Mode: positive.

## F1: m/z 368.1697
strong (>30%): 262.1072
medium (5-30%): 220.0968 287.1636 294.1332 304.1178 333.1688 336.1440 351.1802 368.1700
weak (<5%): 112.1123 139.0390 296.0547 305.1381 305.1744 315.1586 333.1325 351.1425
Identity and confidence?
Best ion formula, uncertain: C18H26NO7+. Observed at 7.0 min.
Annotated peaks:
368.1700 = C18H26NO7+ (precursor)
336.1440 = C17H22NO6+
304.1178 = C16H18NO5+
262.1072 = C14H16NO4+
220.0968 = C12H14NO3+

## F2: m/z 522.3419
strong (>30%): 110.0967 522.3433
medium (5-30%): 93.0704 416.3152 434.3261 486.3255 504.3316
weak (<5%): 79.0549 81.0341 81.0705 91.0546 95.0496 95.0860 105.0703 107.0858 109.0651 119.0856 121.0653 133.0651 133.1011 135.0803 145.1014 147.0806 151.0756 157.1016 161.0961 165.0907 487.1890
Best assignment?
Likely formula C29H47NO7 ([M+H]+, ion C29H48NO7+). Observed at 7.0 min.
Annotated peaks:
522.3433 = C29H48NO7+ (precursor)
165.0907 = C10H13O2+
161.0961 = C11H13O+
157.1016 = C12H13+
151.0756 = C9H11O2+
147.0806 = C10H11O+
145.1014 = C11H13+
135.0803 = C9H11O+
133.0651 = C9H9O+
121.0653 = C8H9O+
119.0856 = C9H11+
110.0967 = C7H12N+
109.0651 = C7H9O+
107.0858 = C8H11+
105.0703 = C8H9+
95.0860 = C7H11+
95.0496 = C6H7O+
93.0704 = C7H9+
91.0546 = C7H7+
81.0705 = C6H9+
81.0341 = C5H5O+
79.0549 = C6H7+

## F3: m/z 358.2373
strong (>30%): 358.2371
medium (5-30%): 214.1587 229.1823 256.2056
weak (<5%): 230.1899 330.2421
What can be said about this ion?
Best ion formula, uncertain: C22H32NO3+. Observed at 7.0 min.
Annotated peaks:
358.2371 = C22H32NO3+ (precursor)
229.1823 = C16H23N+•
214.1587 = C15H20N+

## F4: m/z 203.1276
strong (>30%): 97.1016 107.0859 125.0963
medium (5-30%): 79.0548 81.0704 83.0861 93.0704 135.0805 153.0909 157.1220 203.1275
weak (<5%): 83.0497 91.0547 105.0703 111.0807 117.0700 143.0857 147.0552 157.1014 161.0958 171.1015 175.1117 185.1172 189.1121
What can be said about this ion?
Tentatively COC(=O)CCCCCCCC(=O)O or a related isomer (C10H18O4, [M+H]+). Observed at 7.1 min.
Annotated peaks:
203.1275 = C10H19O4+ (precursor)
171.1015 = C9H15O3+
157.1220 = C9H17O2+
153.0909 = C9H13O2+
135.0805 = C9H11O+
125.0963 = C8H13O+
107.0859 = C8H11+
97.1016 = C7H13+
93.0704 = C7H9+
83.0861 = C6H11+
81.0704 = C6H9+
79.0548 = C6H7+
Possible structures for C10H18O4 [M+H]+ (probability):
COC(=O)CCCCCCCC(=O)O 0.44
Sebacic acid, O=C(O)CCCCCCCCC(=O)O 0.09
other 0.47

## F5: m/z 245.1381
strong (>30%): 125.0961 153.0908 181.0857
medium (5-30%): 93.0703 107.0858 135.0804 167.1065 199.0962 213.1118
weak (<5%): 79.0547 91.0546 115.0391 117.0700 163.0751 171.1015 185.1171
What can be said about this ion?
Tentatively dimethyl 4-oxodecanedioate, COC(=O)CCCCCC(=O)CCC(=O)OC or a related isomer (C12H20O5, [M+H]+). Observed at 7.2 min.
Annotated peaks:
213.1118 = C11H17O4+
199.0962 = C10H15O4+
181.0857 = C10H13O3+
167.1065 = C10H15O2+
163.0751 = C10H11O2+
153.0908 = C9H13O2+
135.0804 = C9H11O+
125.0961 = C8H13O+
117.0700 = C9H9+
107.0858 = C8H11+
93.0703 = C7H9+
91.0546 = C7H7+
Possible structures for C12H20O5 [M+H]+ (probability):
dimethyl 4-oxodecanedioate, COC(=O)CCCCCC(=O)CCC(=O)OC 0.38
dimethyl 5-oxodecanedioate, COC(=O)CCCCC(=O)CCCC(=O)OC 0.04
dimethyl 2-(3-oxobutyl)hexanedioate, COC(=O)CCCC(CCC(C)=O)C(=O)OC 0.03
other 0.55

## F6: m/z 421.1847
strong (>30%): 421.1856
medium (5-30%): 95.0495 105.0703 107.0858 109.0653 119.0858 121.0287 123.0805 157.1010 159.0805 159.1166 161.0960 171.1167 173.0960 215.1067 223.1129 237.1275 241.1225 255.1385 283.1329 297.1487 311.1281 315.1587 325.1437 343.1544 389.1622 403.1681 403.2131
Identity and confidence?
Best ion formula, uncertain: C22H29O8+. May be an in-source fragment. Observed at 7.2 min.
Annotated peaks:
421.1856 = C22H29O8+ (precursor)
343.1544 = C20H23O5+
325.1437 = C20H21O4+
311.1281 = C19H19O4+
297.1487 = C19H21O3+
283.1329 = C18H19O3+
255.1385 = C17H19O2+
241.1225 = C16H17O2+
237.1275 = C17H17O+
223.1129 = C16H15O+
215.1067 = C14H15O2+
173.0960 = C12H13O+
171.1167 = C13H15+
161.0960 = C11H13O+
159.1166 = C12H15+
159.0805 = C11H11O+
157.1010 = C12H13+
123.0805 = C8H11O+
121.0287 = C7H5O2+
119.0858 = C9H11+
109.0653 = C7H9O+
107.0858 = C8H11+
105.0703 = C8H9+
95.0495 = C6H7O+

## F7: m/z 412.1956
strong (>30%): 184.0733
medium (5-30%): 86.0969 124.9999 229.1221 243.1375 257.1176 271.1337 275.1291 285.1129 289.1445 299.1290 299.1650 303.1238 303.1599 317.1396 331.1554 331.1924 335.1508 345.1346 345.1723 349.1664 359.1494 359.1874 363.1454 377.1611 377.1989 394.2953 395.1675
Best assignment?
Losses from the precursor: H2O + NH3 to 377.1611. Tentative formulas, best first: C20H30NO8+ (score 0.75, explains 69%). Assuming C20H30NO8+: main product ions: 377.1611 C20H25O7+, 363.1454 C19H23O7+, 359.1494 C20H23O6+, 349.1664 C19H25O6+, 345.1346 C19H21O6+, 331.1554 C19H23O5+, 317.1396 C18H21O5+, 303.1599 C18H23O4+, 303.1238 C17H19O5+, 299.1650 C19H23O3+, 299.1290 C18H19O4+, 289.1445 C17H21O4+, 285.1129 C17H17O4+, 275.1291 C16H19O4+, 271.1337 C17H19O3+, 229.1221 C15H17O2+. Observed at 7.2 min.

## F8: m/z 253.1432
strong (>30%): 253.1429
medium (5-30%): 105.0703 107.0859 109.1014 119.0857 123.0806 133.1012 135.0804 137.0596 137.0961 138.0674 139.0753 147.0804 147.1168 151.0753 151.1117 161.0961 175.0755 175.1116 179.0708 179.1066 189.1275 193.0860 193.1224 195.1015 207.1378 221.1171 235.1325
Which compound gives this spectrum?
Likely formula C14H20O4 ([M+H]+, ion C14H21O4+). Observed at 7.2 min.
Annotated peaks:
253.1429 = C14H21O4+ (precursor)
235.1325 = C14H19O3+
221.1171 = C13H17O3+
207.1378 = C13H19O2+
195.1015 = C11H15O3+
193.1224 = C12H17O2+
193.0860 = C11H13O3+
189.1275 = C13H17O+
179.1066 = C11H15O2+
179.0708 = C10H11O3+
175.1116 = C12H15O+
175.0755 = C11H11O2+
161.0961 = C11H13O+
151.1117 = C10H15O+
151.0753 = C9H11O2+
147.1168 = C11H15+
147.0804 = C10H11O+
139.0753 = C8H11O2+
138.0674 = C8H10O2+•
137.0961 = C9H13O+
137.0596 = C8H9O2+
135.0804 = C9H11O+
123.0806 = C8H11O+
119.0857 = C9H11+
109.1014 = C8H13+
107.0859 = C8H11+
105.0703 = C8H9+

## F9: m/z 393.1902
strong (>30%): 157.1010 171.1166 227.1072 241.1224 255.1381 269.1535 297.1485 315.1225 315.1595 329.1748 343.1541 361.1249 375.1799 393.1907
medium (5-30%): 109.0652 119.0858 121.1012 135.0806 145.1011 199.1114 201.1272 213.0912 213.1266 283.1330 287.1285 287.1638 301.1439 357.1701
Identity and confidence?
Likely formula C21H28O7 ([M+H]+, ion C21H29O7+). Observed at 7.2 min.
Annotated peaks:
393.1907 = C21H29O7+ (precursor)
357.1701 = C21H25O5+
343.1541 = C20H23O5+
329.1748 = C20H25O4+
315.1595 = C19H23O4+
315.1225 = C18H19O5+
301.1439 = C18H21O4+
297.1485 = C19H21O3+
287.1285 = C17H19O4+
283.1330 = C18H19O3+
269.1535 = C18H21O2+
255.1381 = C17H19O2+
241.1224 = C16H17O2+
227.1072 = C15H15O2+
213.0912 = C14H13O2+
201.1272 = C14H17O+
199.1114 = C14H15O+
171.1166 = C13H15+
157.1010 = C12H13+
145.1011 = C11H13+
135.0806 = C9H11O+
121.1012 = C9H13+
119.0858 = C9H11+
109.0652 = C7H9O+

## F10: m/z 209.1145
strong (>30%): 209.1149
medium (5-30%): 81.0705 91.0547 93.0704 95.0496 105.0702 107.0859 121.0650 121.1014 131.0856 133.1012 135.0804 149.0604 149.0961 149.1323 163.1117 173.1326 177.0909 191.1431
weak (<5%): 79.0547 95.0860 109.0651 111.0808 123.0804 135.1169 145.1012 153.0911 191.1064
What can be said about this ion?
Best ion formula, uncertain: C10H18NaO3+. This scan alone may not settle the call. Observed at 7.3 min.
Annotated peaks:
209.1149 = C10H18NaO3+ (precursor)
153.0911 = C9H13O2+
149.0961 = C10H13O+
135.1169 = C10H15+
135.0804 = C9H11O+
131.0856 = C10H11+
123.0804 = C8H11O+
121.1014 = C9H13+
121.0650 = C8H9O+
111.0808 = C7H11O+
109.0651 = C7H9O+
107.0859 = C8H11+
105.0702 = C8H9+
95.0860 = C7H11+
95.0496 = C6H7O+
93.0704 = C7H9+
91.0547 = C7H7+
81.0705 = C6H9+
79.0547 = C6H7+

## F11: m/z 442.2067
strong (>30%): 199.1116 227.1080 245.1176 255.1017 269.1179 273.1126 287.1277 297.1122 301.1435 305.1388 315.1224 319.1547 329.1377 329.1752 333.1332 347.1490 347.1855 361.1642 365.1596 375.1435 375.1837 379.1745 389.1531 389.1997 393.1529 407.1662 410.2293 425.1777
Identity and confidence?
Likely formula C21H28O9 ([M+NH4]+, ion C21H32NO9+). Observed at 7.3 min.
Annotated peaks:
365.1596 = C19H25O7+
347.1855 = C20H27O5+
347.1490 = C19H23O6+
333.1332 = C18H21O6+
329.1752 = C20H25O4+
319.1547 = C18H23O5+
305.1388 = C17H21O5+
301.1435 = C18H21O4+
297.1122 = C18H17O4+
245.1176 = C15H17O3+
227.1080 = C15H15O2+
199.1116 = C14H15O+

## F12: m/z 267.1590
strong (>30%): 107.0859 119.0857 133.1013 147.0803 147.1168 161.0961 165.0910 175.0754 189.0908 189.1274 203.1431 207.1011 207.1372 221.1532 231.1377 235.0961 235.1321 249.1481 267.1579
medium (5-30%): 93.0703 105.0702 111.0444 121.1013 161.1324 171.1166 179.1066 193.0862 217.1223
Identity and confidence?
Losses from the precursor: 2 H2O to 231.1377, CH2O2 + H2O to 203.1431, C6H10O4 to 121.1013. Fragments with one fitting formula: 161.1324 C12H17+, 161.0961 C11H13O+, 147.1168 C11H15+, 121.1013 C9H13+, 119.0857 C9H11+, 111.0444 C6H7O2+, 107.0859 C8H11+, 105.0702 C8H9+, 93.0703 C7H9+. Observed at 7.3 min.

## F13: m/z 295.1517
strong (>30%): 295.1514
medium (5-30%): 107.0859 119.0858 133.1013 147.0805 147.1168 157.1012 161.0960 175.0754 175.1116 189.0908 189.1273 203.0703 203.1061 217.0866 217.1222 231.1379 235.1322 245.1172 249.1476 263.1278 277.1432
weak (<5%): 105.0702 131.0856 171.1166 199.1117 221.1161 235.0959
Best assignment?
Best ion formula, uncertain: C14H24NaO5+. Another ion of the same compound would help confirm this. Observed at 7.4 min.
Annotated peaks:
295.1514 = C14H24NaO5+ (precursor)
249.1476 = C13H22NaO3+
221.1161 = C11H18NaO3+
217.1222 = C14H17O2+
199.1117 = C14H15O+
189.1273 = C13H17O+
189.0908 = C12H13O2+
175.1116 = C12H15O+
175.0754 = C11H11O2+
171.1166 = C13H15+
161.0960 = C11H13O+
157.1012 = C12H13+
147.1168 = C11H15+
147.0805 = C10H11O+
131.0856 = C10H11+
119.0858 = C9H11+
107.0859 = C8H11+
105.0702 = C8H9+

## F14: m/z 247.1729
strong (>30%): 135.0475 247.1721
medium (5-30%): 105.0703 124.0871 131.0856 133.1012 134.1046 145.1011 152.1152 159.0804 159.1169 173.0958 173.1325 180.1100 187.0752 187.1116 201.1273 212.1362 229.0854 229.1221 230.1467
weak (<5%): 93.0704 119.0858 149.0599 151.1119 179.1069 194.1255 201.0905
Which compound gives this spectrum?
Best ion formula, uncertain: C12H24NO4+. What was isolated is the M+1 isotope of that ion. Observed at 7.4 min.

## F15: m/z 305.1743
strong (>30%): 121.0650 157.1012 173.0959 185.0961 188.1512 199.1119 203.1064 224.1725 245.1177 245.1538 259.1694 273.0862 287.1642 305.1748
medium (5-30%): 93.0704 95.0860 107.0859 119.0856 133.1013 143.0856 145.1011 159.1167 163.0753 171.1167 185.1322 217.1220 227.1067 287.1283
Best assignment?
Composition C18H25O4+; not identified further. Observed at 7.4 min.
Annotated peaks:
305.1748 = C18H25O4+ (precursor)
287.1642 = C18H23O3+
259.1694 = C17H23O2+
245.1538 = C16H21O2+
245.1177 = C15H17O3+
227.1067 = C15H15O2+
217.1220 = C14H17O2+
203.1064 = C13H15O2+
199.1119 = C14H15O+
185.1322 = C14H17+
185.0961 = C13H13O+
173.0959 = C12H13O+
171.1167 = C13H15+
163.0753 = C10H11O2+
159.1167 = C12H15+
157.1012 = C12H13+
145.1011 = C11H13+
143.0856 = C11H11+
121.0650 = C8H9O+
119.0856 = C9H11+
107.0859 = C8H11+
95.0860 = C7H11+
93.0704 = C7H9+
Possible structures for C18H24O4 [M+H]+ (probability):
CC1C2OC3(C)CC4(C=CC(=O)C(C)(CCC(=O)O)C24)CC13 0.08
C=CCC1=C(C)C(O)(C=CC(C)=CC(=O)O)C(C)(C)CC1=O 0.07
CC(C=CC1(O)C(C)=C(C2CC2)C(=O)CC1(C)C)=CC(=O)O 0.05
CC1=CC(=O)C(C)(CCC(=O)O)C2C3CC4CC12CC4(C)O3 0.03
other 0.77

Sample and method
Source given for the study: environmental samples
Instrument: Q Exactive
Sample metadata: dose: 0 ng; setting: coastal seawater pier; storage ph: 2; material: seawater extracted on PPL resin; treatment: xenobiotic mix spike; time: 20 h
Project: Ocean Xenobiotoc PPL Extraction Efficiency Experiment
